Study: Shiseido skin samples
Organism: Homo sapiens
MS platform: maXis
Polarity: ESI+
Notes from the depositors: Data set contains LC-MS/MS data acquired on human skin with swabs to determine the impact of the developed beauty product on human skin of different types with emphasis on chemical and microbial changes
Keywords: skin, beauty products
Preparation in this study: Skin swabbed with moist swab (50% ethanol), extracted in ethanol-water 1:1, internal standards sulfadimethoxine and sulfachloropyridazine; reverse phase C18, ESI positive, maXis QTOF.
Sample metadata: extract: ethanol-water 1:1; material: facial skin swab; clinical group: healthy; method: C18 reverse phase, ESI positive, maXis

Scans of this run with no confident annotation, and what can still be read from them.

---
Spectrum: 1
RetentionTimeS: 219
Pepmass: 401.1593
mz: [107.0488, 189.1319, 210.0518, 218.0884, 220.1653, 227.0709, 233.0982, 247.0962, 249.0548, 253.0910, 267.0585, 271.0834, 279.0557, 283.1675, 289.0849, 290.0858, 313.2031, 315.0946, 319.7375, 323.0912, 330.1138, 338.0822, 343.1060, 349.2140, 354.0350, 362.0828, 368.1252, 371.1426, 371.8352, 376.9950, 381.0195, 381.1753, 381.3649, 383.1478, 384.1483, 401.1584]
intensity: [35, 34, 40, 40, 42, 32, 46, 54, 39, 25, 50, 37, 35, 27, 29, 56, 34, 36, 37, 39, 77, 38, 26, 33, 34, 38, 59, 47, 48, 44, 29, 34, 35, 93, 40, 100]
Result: Best ion formula, uncertain: C22H25O7+. This scan alone may not settle the call. Some main peaks are unassigned, so the spectrum may be mixed.

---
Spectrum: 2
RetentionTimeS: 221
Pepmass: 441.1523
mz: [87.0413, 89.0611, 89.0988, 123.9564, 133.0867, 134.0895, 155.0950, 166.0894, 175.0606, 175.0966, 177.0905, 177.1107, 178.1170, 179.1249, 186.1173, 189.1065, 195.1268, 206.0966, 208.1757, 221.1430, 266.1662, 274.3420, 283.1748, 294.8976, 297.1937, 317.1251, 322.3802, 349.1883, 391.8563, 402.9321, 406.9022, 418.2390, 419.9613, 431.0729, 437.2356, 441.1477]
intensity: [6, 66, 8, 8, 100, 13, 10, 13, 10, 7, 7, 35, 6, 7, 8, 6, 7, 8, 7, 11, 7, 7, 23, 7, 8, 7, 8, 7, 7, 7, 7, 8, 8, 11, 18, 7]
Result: Best ion formula, uncertain: C22H26NaO8+. Confidence 0.60.
Peak formulas, by exact mass: m/z 441.1477 precursor; m/z 317.1251 C14H21O8+; m/z 177.1107 C8H17O4+; m/z 175.0966 C8H15O4+; m/z 175.0606 C7H11O5+; m/z 133.0867 C6H13O3+; m/z 89.0611 C4H9O2+

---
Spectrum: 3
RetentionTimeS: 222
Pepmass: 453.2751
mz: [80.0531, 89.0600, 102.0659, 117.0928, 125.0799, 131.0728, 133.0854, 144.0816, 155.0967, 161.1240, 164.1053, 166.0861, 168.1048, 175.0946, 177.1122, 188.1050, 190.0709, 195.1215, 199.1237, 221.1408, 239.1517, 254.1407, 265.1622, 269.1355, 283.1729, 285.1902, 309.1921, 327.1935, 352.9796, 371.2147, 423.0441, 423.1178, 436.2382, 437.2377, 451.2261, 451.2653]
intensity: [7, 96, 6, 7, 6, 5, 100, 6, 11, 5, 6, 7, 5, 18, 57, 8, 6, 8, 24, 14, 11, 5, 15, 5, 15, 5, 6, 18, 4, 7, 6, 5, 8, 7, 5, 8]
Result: Best ion formula, uncertain: C21H41O10+. This scan alone may not settle the call. Confidence 0.73.
Structure candidates for C21H40O10 [M+H]+, most likely first: C#CCOCCOCCOCCOCCOCCOCCOCCOCCOCCO (0.25); none of these (0.75)
Peak formulas, by exact mass: m/z 437.2377 C20H37O10+ (loss of CH4); m/z 309.1921 C14H29O7+; m/z 283.1729 C12H27O7+; m/z 265.1622 C12H25O6+; m/z 239.1517 C10H23O6+; m/z 221.1408 C10H21O5+; m/z 195.1215 C8H19O5+; m/z 177.1122 C8H17O4+; m/z 175.0946 C8H15O4+; m/z 133.0854 C6H13O3+; m/z 117.0928 C6H13O2+; m/z 89.0600 C4H9O2+

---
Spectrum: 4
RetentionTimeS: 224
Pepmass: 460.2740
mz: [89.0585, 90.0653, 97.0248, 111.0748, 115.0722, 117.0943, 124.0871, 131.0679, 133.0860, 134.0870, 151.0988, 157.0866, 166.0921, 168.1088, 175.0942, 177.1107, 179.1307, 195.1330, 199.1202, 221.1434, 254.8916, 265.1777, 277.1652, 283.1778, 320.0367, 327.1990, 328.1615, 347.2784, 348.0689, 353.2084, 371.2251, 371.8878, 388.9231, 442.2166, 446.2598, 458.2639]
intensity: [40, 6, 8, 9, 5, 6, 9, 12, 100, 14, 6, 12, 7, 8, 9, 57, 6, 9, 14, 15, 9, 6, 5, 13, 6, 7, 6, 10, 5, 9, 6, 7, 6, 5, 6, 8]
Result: Likely formula C19H38O11 ([M+NH4]+, ion C19H42NO11+). This scan alone may not settle the call. Confidence 0.74.
Structure candidates for C19H38O11 [M+NH4]+, most likely first: O=C(O)CCOCCOCCOCCOCCOCCOCCOCCOCCO (0.38); COC(=O)COCCOCCOCCOCCOCCOCCOCCOCCO (0.04); none of these (0.58)
Peak formulas, by exact mass: m/z 446.2598 C18H40NO11+ (loss of CH2); m/z 371.2251 C16H35O9+ (loss of C3H7NO2); m/z 328.1615 C12H26NO9+; m/z 327.1990 C14H31O8+; m/z 283.1778 C12H27O7+; m/z 265.1777 C16H25O3+; m/z 177.1107 C8H17O4+; m/z 157.0866 C8H13O3+; m/z 133.0860 C6H13O3+; m/z 89.0585 C4H9O2+

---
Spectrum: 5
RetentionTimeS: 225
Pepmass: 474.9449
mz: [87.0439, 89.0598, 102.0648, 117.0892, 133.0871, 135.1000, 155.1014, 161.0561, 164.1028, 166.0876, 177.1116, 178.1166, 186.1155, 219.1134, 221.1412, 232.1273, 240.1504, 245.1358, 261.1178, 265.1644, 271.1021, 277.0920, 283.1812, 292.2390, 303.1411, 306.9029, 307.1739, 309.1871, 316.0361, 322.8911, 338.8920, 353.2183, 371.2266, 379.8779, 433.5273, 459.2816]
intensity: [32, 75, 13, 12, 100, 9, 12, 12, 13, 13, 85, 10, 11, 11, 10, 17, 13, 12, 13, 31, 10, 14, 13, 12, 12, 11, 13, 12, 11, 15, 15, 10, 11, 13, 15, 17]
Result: Fragments with one fitting formula: 135.1000 C6H15O3+, 89.0598 C4H9O2+, 87.0439 C4H7O2+. Often a marker: 89.0598 (polyethylene glycol unit); isomers are possible. No confident formula. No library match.

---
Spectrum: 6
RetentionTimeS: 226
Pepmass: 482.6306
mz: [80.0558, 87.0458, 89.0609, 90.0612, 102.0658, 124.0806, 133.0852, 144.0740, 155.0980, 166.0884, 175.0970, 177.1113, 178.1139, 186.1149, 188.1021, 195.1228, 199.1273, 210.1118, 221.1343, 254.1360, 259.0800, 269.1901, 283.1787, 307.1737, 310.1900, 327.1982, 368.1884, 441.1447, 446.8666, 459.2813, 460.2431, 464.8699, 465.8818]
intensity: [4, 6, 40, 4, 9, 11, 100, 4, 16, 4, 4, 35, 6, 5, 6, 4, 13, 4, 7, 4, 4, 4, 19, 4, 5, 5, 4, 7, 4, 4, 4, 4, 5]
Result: Fragments with one fitting formula: 89.0609 C4H9O2+, 87.0458 C4H7O2+. Often a marker: 89.0609 (polyethylene glycol unit); isomers are possible. No confident formula. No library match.

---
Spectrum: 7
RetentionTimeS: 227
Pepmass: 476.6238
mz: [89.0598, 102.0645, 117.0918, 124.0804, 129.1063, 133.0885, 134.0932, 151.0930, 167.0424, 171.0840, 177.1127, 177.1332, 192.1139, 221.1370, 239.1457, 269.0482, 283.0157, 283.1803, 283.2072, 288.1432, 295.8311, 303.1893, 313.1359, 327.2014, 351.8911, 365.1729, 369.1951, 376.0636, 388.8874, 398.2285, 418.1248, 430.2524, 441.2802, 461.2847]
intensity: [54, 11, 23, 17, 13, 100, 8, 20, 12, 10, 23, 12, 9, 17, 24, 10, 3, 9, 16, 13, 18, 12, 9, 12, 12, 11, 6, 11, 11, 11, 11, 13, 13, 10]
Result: Fragments with one fitting formula: 102.0645 C3H8N3O+, 89.0598 C4H9O2+. Often a marker: 89.0598 (polyethylene glycol unit); isomers are possible. No confident formula. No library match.

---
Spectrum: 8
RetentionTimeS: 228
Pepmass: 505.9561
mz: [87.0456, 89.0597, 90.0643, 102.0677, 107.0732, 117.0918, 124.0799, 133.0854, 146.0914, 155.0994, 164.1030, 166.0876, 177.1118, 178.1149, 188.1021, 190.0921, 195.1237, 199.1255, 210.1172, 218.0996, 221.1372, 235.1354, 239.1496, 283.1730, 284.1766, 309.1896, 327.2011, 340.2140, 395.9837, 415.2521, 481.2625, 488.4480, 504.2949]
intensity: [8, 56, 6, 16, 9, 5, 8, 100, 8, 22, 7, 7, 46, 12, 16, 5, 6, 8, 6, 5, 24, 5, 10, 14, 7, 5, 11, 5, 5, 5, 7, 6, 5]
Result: Fragments with one fitting formula: 89.0597 C4H9O2+, 87.0456 C4H7O2+. Often a marker: 89.0597 (polyethylene glycol unit); isomers are possible. No confident formula. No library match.
